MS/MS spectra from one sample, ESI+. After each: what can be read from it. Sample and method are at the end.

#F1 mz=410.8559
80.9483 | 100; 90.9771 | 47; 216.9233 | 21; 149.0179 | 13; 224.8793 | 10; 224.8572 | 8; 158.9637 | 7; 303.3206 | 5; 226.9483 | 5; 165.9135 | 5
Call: Likely inorganic or metal-containing ion. RT 6.3 min.

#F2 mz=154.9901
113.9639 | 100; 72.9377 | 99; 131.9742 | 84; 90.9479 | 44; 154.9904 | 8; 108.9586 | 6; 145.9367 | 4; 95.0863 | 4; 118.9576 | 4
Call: Likely inorganic or metal-containing ion. RT 5.9 min.

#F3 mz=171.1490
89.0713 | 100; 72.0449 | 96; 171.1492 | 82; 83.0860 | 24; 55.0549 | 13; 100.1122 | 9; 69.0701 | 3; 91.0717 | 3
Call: C9H19N2O+; most likely C9H18N2O as [M+H]+. No structure assigned. RT 6.1 min.
Annotated peaks: m/z 55.0549 C4H7+ (loss of C5H12N2O); m/z 72.0449 C3H6NO+ (loss of C6H13N); m/z 83.0860 C6H11+ (loss of C3H8N2O); m/z 89.0713 C3H9N2O+ (loss of C6H10); m/z 100.1122 C6H14N+ (loss of C3H5NO); m/z 171.1492 C9H19N2O+ precursor
Possible structures for C9H18N2O [M+H]+ (probability): 3-Cyclohexyl-1,1-dimethylurea, CN(C)C(=O)NC1CCCCC1, p=28%; other, p=72%

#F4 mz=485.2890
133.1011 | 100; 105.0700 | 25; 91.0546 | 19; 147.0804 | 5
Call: [M+H]+ of C29H40O6, probably CCCc1ccc(C2OC(C(O)CO)C3OC(c4ccc(CCC)cc4)OC(CCC)C3O2)cc1. RT 5.9 min.
Annotated peaks: m/z 91.0546 C7H7+ benzyl/tropylium; m/z 105.0700 C8H9+; m/z 133.1011 C10H13+; m/z 147.0804 C10H11O+
Possible structures for C29H40O6 [M+H]+ (probability): CCCc1ccc(C2OC(C(O)CO)C3OC(c4ccc(CCC)cc4)OC(CCC)C3O2)cc1, p=87%; other, p=13%

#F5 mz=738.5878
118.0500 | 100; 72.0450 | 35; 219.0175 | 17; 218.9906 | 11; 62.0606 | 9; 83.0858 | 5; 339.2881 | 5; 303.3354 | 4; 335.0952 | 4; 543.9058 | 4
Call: Low-mass fragments fit 118.0500 C4H8NO3+, 62.0606 C2H8NO+. RT 6.0 min.

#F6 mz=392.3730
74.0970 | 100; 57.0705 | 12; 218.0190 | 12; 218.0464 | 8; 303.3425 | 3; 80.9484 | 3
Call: Ion formula probably C22H50NO4+. Likely class: Organooxygen compounds. A better scan would help confirm this. RT 6.0 min.
Annotated peaks: m/z 57.0705 C4H9+

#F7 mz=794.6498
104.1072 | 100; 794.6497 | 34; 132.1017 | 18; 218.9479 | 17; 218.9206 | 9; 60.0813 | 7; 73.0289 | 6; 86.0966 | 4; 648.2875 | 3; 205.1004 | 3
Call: Ion formula probably C47H88NO8+. RT 6.3 min.
Annotated peaks: m/z 60.0813 C3H10N+; m/z 73.0289 C3H5O2+; m/z 86.0966 C5H12N+; m/z 104.1072 C5H14NO+; m/z 132.1017 C6H14NO2+; m/z 794.6497 C47H88NO8+ precursor

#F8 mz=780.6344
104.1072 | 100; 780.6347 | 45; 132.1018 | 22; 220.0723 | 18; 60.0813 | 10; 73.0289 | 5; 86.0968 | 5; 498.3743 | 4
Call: C46H86NO8+; most likely C46H86NO8 as [M]+. No structure assigned. Likely class: Glycerolipids. RT 6.3 min.
Annotated peaks: m/z 60.0813 C3H10N+; m/z 73.0289 C3H5O2+; m/z 86.0968 C5H12N+; m/z 104.1072 C5H14NO+; m/z 132.1018 C6H14NO2+; m/z 220.0723 C12H12O4+•; m/z 780.6347 C46H86NO8+ precursor

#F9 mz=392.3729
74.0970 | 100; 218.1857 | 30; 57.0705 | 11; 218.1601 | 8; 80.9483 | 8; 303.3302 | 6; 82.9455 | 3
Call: Ion formula probably C22H50NO4+. Likely class: Organooxygen compounds. A better scan would help confirm this. RT 6.1 min.
Annotated peaks: m/z 57.0705 C4H9+

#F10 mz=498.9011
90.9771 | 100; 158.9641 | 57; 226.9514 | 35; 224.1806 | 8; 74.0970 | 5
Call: Likely salt cluster ion: C7H3O10F6Na6+. RT 6.4 min.

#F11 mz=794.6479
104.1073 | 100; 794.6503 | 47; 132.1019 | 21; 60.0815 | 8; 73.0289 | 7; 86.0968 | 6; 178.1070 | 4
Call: Ion formula probably C47H88NO8+. RT 6.2 min.
Annotated peaks: m/z 60.0815 C3H10N+; m/z 73.0289 C3H5O2+; m/z 86.0968 C5H12N+; m/z 104.1073 C5H14NO+; m/z 132.1019 C6H14NO2+; m/z 178.1070 C7H16NO4+; m/z 794.6503 C47H88NO8+ precursor

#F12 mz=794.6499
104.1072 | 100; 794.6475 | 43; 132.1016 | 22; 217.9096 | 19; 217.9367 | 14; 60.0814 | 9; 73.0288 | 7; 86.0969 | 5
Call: Ion formula probably C47H88NO8+. RT 6.1 min.
Annotated peaks: m/z 60.0814 C3H10N+; m/z 73.0288 C3H5O2+; m/z 86.0969 C5H12N+; m/z 104.1072 C5H14NO+; m/z 132.1016 C6H14NO2+; m/z 794.6475 C47H88NO8+ precursor

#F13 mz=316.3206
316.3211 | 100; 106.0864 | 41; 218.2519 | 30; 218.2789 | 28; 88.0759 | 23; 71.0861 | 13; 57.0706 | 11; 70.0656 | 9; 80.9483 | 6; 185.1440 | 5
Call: Ion formula probably C19H42NO2+. RT 6.2 min.
Annotated peaks: m/z 57.0706 C4H9+; m/z 70.0656 C4H8N+; m/z 71.0861 C5H11+; m/z 88.0759 C4H10NO+; m/z 106.0864 C4H12NO2+; m/z 316.3211 C19H42NO2+ precursor
Possible structures for C19H38O2 [M+NH4]+ (probability): FA 19:0, CCCCCCCCCCCCCCCCCCC(=O)O, p=30%; Methyl stearate, CCCCCCCCCCCCCCCCCC(=O)OC, p=7%; other, p=63%

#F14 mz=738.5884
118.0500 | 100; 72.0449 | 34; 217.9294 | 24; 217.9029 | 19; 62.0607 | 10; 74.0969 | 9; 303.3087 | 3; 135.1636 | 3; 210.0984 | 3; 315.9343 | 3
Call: Formula candidates: C43H80NO8+, score 0.32. Low-mass fragments fit 118.0500 C4H8NO3+, 74.0969 C4H12N+, 72.0449 C3H6NO+. RT 6.4 min.

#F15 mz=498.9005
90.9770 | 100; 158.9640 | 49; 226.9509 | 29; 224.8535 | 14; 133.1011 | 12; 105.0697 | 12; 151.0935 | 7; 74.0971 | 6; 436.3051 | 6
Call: Likely salt cluster ion: C7H3O10F6Na6+. RT 6.1 min.

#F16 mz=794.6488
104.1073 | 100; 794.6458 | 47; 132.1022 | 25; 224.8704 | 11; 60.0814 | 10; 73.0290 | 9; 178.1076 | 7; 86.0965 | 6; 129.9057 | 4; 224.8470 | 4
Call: Ion formula probably C47H88NO8+. RT 6.4 min.
Annotated peaks: m/z 60.0814 C3H10N+; m/z 73.0290 C3H5O2+; m/z 86.0965 C5H12N+; m/z 104.1073 C5H14NO+; m/z 132.1022 C6H14NO2+; m/z 178.1076 C7H16NO4+; m/z 794.6458 C47H88NO8+ precursor

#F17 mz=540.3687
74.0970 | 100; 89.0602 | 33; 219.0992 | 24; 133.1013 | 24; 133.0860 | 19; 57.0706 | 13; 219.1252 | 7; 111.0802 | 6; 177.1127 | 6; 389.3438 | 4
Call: Low-mass fragments fit 133.1013 C10H13+, 133.0860 C6H13O3+, 111.0802 C7H11O+, 89.0602 C4H9O2+. Often a marker: 133.0860 (polyethylene glycol unit), 89.0602 (polyethylene glycol unit); isomers are possible. RT 6.3 min.

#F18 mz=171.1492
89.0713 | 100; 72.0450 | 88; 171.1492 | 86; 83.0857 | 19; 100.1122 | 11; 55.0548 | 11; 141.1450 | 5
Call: C9H19N2O+; most likely C9H18N2O as [M+H]+. No structure assigned. RT 6.3 min.
Annotated peaks: m/z 55.0548 C4H7+ (loss of C5H12N2O); m/z 72.0450 C3H6NO+ (loss of C6H13N); m/z 83.0857 C6H11+ (loss of C3H8N2O); m/z 89.0713 C3H9N2O+ (loss of C6H10); m/z 100.1122 C6H14N+ (loss of C3H5NO); m/z 171.1492 C9H19N2O+ precursor
Possible structures for C9H18N2O [M+H]+ (probability): 3-Cyclohexyl-1,1-dimethylurea, CN(C)C(=O)NC1CCCCC1, p=28%; other, p=72%

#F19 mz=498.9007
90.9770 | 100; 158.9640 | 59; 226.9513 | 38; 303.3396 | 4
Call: Likely salt cluster ion: C7H3O10F6Na6+. RT 6.3 min.

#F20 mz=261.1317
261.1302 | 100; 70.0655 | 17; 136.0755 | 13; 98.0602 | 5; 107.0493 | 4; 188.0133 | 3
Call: Low-mass fragments fit 136.0755 C8H10NO+, 107.0493 C7H7O+, 98.0602 C5H8NO+, 70.0655 C4H8N+. Often a marker: 136.0755 (tyrosine immonium), 70.0655 (proline immonium); isomers are possible. RT 6.3 min.

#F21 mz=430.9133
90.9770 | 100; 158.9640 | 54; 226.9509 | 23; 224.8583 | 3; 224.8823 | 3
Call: Likely salt cluster ion: C6H6O12Na7+. RT 6.2 min.

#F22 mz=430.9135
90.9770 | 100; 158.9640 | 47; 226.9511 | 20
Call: Likely salt cluster ion: C6H6O12Na7+. RT 6.3 min.

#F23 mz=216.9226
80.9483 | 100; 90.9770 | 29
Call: Likely salt cluster ion: C2H2O4ClNa4+. A better scan would help confirm this. RT 6.2 min.

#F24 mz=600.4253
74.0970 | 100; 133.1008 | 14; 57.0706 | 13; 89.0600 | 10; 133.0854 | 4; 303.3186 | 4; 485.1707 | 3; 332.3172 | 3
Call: Low-mass fragments fit 133.1008 C10H13+, 89.0600 C4H9O2+. RT 6.4 min.

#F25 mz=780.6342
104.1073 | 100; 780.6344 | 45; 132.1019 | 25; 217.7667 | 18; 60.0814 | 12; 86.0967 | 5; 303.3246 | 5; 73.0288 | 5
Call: C46H86NO8+; most likely C46H86NO8 as [M]+. No structure assigned. Likely class: Glycerolipids. RT 6.2 min.
Annotated peaks: m/z 60.0814 C3H10N+; m/z 73.0288 C3H5O2+; m/z 86.0967 C5H12N+; m/z 104.1073 C5H14NO+; m/z 132.1019 C6H14NO2+; m/z 780.6344 C46H86NO8+ precursor

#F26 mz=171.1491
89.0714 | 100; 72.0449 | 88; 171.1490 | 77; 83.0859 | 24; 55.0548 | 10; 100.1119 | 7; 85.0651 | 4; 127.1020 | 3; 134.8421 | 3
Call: C9H19N2O+; most likely C9H18N2O as [M+H]+. No structure assigned. RT 6.0 min.
Annotated peaks: m/z 55.0548 C4H7+ (loss of C5H12N2O); m/z 72.0449 C3H6NO+ (loss of C6H13N); m/z 83.0859 C6H11+ (loss of C3H8N2O); m/z 89.0714 C3H9N2O+ (loss of C6H10); m/z 100.1119 C6H14N+ (loss of C3H5NO); m/z 171.1490 C9H19N2O+ precursor
Possible structures for C9H18N2O [M+H]+ (probability): 3-Cyclohexyl-1,1-dimethylurea, CN(C)C(=O)NC1CCCCC1, p=28%; other, p=72%

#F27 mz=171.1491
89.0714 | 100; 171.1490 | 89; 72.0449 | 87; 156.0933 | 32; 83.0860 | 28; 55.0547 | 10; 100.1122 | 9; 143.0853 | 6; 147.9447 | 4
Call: C9H19N2O+; most likely C9H18N2O as [M+H]+. No structure assigned. RT 5.9 min.
Annotated peaks: m/z 55.0547 C4H7+ (loss of C5H12N2O); m/z 72.0449 C3H6NO+ (loss of C6H13N); m/z 83.0860 C6H11+ (loss of C3H8N2O); m/z 89.0714 C3H9N2O+ (loss of C6H10); m/z 100.1122 C6H14N+ (loss of C3H5NO); m/z 171.1490 C9H19N2O+ precursor
Possible structures for C9H18N2O [M+H]+ (probability): 3-Cyclohexyl-1,1-dimethylurea, CN(C)C(=O)NC1CCCCC1, p=27%; other, p=73%

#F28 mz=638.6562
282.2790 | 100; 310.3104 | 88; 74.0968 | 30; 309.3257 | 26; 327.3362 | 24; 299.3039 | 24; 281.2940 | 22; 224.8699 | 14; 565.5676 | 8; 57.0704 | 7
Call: Formula candidates: C40H84N3O2+, score 0.16. Low-mass fragments fit 74.0968 C4H12N+, 57.0704 C4H9+. RT 6.4 min.

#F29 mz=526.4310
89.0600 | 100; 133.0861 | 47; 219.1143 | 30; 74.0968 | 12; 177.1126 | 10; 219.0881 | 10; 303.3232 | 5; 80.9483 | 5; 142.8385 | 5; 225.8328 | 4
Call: Ion formula probably C27H60NO8+. RT 6.1 min.
Possible structures for C27H56O8 [M+NH4]+ (probability): CCCCCCCCCCCCCOCCOCCOCCOCCOCCOCCOCCO, p=23%; CC(C)CCCCCCCCCCOCCOCCOCCOCCOCCOCCOCCO, p=3%; CCCCCCCCCCCC(C)OCCOCCOCCOCCOCCOCCOCCO (in silico), p=3%; other, p=71%

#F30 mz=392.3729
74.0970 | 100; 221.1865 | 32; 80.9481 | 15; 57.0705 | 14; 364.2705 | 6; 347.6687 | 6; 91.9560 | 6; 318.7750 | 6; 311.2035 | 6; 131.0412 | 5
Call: Ion formula probably C22H50NO4+. Likely class: Organooxygen compounds. A better scan would help confirm this. RT 6.3 min.
Annotated peaks: m/z 57.0705 C4H9+

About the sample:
Source: Escherichia coli
Mass spectrometer: Q Exactive HF
Preparation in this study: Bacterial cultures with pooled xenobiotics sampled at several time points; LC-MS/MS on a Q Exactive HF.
This injection: method: Q Exactive HF; time: time point 1
Title: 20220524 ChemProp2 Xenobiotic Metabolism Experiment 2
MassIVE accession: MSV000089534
